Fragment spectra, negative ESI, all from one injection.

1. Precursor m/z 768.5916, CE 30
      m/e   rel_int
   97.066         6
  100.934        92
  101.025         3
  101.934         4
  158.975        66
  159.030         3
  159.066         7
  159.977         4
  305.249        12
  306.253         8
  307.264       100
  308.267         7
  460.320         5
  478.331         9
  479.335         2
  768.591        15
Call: Likely formula C44H84NO7P ([M-H]-, ion C44H83NO7P-). Some main peaks are unassigned, so the spectrum may be mixed. The spectrum may be mixed. Retention 16.6 min.

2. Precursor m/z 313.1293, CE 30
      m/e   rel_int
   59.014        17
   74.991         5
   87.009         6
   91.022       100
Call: Best ion formula, uncertain: C15H21O7-. This ion alone may not settle the call. Some main peaks are unassigned, so the spectrum may be mixed. The spectrum may be mixed. Retention 16.6 min.

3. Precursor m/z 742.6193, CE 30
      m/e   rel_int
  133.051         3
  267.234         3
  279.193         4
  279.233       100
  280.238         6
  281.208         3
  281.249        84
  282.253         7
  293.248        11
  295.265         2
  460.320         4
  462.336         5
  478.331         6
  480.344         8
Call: Formula candidates: C43H84NO8- (score 0.91, explains 56%). If right, neutral C41H81NO6, [M+CH3COO]-. Under C43H84NO8-: fragment formulas: 293.248 C19H33O2-, 281.249 C18H33O2-, 279.233 C18H31O2-. The spectrum may be mixed. Retention 16.6 min.

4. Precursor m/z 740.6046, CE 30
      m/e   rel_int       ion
  129.020        11
  131.035       100 C5H7O4-
  131.071        11 C6H11O3-
  279.234        15
  293.250        15
Call: Best ion formula, uncertain: C43H82NO8-. This ion alone may not settle the call. Retention 16.6 min.

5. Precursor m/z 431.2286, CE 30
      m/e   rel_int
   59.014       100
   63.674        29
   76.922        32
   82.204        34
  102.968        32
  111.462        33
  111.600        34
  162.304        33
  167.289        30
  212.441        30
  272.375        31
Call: The ion is C21H35O9-. A better scan would help confirm this. Some main peaks are unassigned, so the spectrum may be mixed. Retention 16.6 min.

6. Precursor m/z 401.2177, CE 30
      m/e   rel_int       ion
   59.014       100 C2H3O2-
   85.563        31
   97.066        31  C6H9O-
  114.692        32
  117.436        33
  269.138        36
Call: Likely formula C20H34O8 ([M-H]-, ion C20H33O8-). Retention 16.6 min.

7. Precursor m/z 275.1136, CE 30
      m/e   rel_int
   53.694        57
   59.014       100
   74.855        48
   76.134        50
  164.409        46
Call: The ion is C12H19O7-. A better scan would help confirm this. Some main peaks are unassigned, so the spectrum may be mixed. The spectrum may be mixed. Retention 16.6 min.

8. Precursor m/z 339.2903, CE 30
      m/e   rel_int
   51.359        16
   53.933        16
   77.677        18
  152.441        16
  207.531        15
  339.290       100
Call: The ion is C21H39O3-. A better scan would help confirm this. Retention 16.6 min.

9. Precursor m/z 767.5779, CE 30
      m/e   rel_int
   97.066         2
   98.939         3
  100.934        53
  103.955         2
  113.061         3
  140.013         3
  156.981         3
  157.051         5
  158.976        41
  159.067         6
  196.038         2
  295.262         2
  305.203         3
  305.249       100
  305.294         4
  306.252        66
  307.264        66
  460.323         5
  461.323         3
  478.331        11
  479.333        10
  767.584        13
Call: A weak lead: PC O-36:4, C44H82NO7P, [M-H]-. What was isolated is the M+1 isotope of that ion. Retention 16.6 min.

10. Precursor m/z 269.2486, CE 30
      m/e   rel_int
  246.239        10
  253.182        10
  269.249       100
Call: Best ion formula, uncertain: C17H33O2-. A better scan would help confirm this. The spectrum may be mixed. Retention 16.6 min.

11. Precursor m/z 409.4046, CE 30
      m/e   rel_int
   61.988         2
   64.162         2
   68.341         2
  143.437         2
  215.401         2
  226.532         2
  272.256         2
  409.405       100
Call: The ion is C27H53O2-. A better scan would help confirm this. Retention 16.6 min.

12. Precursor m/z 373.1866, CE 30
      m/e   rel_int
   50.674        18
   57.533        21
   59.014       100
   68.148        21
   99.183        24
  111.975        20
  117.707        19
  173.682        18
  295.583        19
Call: The ion is C18H29O8-. A better scan would help confirm this. Some main peaks are unassigned, so the spectrum may be mixed. Retention 16.6 min.

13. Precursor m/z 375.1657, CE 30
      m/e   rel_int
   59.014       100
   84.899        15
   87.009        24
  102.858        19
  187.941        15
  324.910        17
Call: No confident match or formula. The spectrum may be mixed. Retention 16.6 min.

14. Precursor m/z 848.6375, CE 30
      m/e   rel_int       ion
  168.043        18 C4H11NO4P-
  241.216        19 C15H29O2-
  269.248       100 C17H33O2-
  270.253        14
  283.266        14
  297.280        76 C19H37O2-
  305.249        21 C20H33O2-
  325.311        14 C21H41O2-
  447.907        10
  696.923        12
  747.948        11
  773.641        28 C45H90O7P- (loss of CHNO3)
  774.629        85
Call: Probably PC 37:0, C45H90NO8P, as [M+HCOO]-. Retention 16.6 min.

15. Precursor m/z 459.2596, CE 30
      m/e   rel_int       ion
   59.014       100 C2H3O2-
   63.202        24
  113.870        28
  137.373        26
Call: Best ion formula, uncertain: C23H39O9-. A better scan would help confirm this. Retention 16.6 min.

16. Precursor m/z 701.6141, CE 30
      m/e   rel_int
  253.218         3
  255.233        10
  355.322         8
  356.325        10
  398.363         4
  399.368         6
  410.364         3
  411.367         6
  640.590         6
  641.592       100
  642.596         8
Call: Best ion formula, uncertain: C41H82NO7-. What was isolated is the M+1 isotope of that ion. Retention 16.6 min.

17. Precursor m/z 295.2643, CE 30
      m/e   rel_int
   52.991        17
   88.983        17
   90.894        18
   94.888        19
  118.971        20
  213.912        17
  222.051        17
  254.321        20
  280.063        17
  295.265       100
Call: The ion is C19H35O2-. May be an in-source fragment. Some main peaks are unassigned, so the spectrum may be mixed. Retention 16.6 min.

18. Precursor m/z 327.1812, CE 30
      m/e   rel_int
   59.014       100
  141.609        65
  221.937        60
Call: Best ion formula, uncertain: C17H27O6-. A better scan would help confirm this. The spectrum may be mixed. Retention 16.6 min.

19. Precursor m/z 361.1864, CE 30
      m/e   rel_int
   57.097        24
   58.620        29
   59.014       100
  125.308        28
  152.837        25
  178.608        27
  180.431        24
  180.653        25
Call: The ion is C17H29O8-. A better scan would help confirm this. Some main peaks are unassigned, so the spectrum may be mixed. The spectrum may be mixed. Retention 16.6 min.

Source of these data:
Organism: Caenorhabditis elegans
Acquired on: Thermo Orbitrap ID-X Tribrid
Study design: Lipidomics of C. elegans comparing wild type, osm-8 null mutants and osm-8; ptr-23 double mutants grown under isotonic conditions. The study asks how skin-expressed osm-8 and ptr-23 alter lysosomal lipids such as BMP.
Run details: medium: NGM plates with OP50, 51 mM NaCl; material: whole worms (day 1 adults); method: negative mode lipidomics, C18; genotype: wild type; time: day 1 adult
Study: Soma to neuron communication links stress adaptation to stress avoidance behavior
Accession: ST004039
